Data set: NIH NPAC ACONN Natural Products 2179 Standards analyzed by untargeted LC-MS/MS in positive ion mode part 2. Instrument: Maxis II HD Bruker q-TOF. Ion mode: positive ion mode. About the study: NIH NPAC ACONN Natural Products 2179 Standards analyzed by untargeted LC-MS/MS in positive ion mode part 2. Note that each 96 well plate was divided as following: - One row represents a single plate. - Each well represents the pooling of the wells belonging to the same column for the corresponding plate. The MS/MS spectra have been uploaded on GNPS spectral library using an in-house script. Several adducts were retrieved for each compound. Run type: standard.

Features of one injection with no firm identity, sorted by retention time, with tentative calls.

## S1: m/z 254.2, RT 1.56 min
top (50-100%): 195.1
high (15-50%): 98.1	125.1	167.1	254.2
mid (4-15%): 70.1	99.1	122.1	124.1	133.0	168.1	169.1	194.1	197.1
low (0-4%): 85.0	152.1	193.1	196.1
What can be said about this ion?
[M+H]+ of C11H19N5O2; a weak lead is Verpacamide A, NC(N)=NCCCC1NC(=O)C2CCCN2C1=O or something close to it. Estimated probability 0.65.
Ranked candidates for C11H19N5O2 [M+H]+: Verpacamide A, NC(N)=NCCCC1NC(=O)C2CCCN2C1=O, p=0.65; something else, p=0.35

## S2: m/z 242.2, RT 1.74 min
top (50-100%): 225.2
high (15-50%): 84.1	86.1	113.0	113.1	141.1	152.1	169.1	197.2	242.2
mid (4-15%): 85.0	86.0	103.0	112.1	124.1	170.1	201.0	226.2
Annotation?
Ion C12H24N3O2+, likely [M+H]+ of C12H23N3O2; structure open. Estimated probability 0.71.
Ranked candidates for C12H23N3O2 [M+H]+: 3-(4-aminobutyl)-6-(2-methylpropyl)piperazine-2,5-dione, CC(C)CC1NC(=O)C(CCCCN)NC1=O, p=0.40; 3-(4-aminobutyl)-6-[(2S)-butan-2-yl]piperazine-2,5-dione, CCC(C)C1NC(=O)C(CCCCN)NC1=O (in silico), p=0.10; something else, p=0.50

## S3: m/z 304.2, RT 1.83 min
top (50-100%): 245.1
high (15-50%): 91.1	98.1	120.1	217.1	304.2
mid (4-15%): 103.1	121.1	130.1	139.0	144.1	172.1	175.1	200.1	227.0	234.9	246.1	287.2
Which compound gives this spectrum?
[M+H]+ of C15H21N5O2; probably N=C(N)NCCCC1NC(=O)C(Cc2ccccc2)NC1=O or a near isomer. Likely class: Carboxylic acids and derivatives. Estimated probability 0.75.
Ranked candidates for C15H21N5O2 [M+H]+: N=C(N)NCCCC1NC(=O)C(Cc2ccccc2)NC1=O, p=0.75; something else, p=0.25

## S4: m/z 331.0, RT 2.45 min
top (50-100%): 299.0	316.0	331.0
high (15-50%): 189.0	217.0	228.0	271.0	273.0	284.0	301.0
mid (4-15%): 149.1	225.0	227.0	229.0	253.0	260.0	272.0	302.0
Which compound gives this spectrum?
Tentative composition C14H11ClF3N2O2+. Estimated probability 0.53.

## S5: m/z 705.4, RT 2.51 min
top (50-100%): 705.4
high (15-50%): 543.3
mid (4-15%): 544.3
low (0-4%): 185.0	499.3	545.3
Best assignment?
Tentative composition C36H58NaO12+. Estimated probability 0.84.
Ranked candidates for C36H58O12 [M+Na]+: CC1(C)CCC2(C(=O)OC3OC(CO)C(O)C(O)C3O)CCC3(C)C(=CCC4C5(C)CC(O)C(O)C(CO)(CO)C5CCC43C)C2C1O, p=0.25; CC1(C)CCC2(C(=O)OC3OC(CO)C(O)C(O)C3O)CCC3(C)C(=CCC4C5(C)CC(O)C(O)C(C)(CO)C5C(O)CC43C)C2C1O, p=0.08; CC1CCC2(C(=O)OC3OC(CO)C(O)C(O)C3O)CCC3(C)C(=CCC4C5(C)CC(O)C(O)C(CO)(CO)C5CCC43C)C2C1(C)O, p=0.06; CC1CCC2(C(=O)OC3OC(CO)C(O)C(O)C3O)CCC3(C)C(=CCC4C5(C)CC(O)C(O)C(C)(CO)C5CC(O)C43C)C2C1(C)O, p=0.06; something else, p=0.55

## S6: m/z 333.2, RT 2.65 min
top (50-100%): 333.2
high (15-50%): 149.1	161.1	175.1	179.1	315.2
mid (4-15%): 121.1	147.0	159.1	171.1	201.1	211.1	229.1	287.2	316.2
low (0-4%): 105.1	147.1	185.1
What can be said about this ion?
Ion C20H29O4+, likely [M+H]+ of C20H28O4; structure open. Estimated probability 0.84.

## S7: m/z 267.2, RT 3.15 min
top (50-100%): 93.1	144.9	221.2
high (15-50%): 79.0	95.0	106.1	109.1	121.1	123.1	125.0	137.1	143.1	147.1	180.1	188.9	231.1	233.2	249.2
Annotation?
Ion formula C15H23O4+; adduct and structure open.

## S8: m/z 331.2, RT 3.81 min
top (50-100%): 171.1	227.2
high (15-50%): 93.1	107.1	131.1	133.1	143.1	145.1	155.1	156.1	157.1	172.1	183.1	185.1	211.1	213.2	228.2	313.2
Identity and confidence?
Ion C21H31O3+, likely [M+H]+ of C21H30O3; structure open. Estimated probability 0.79.
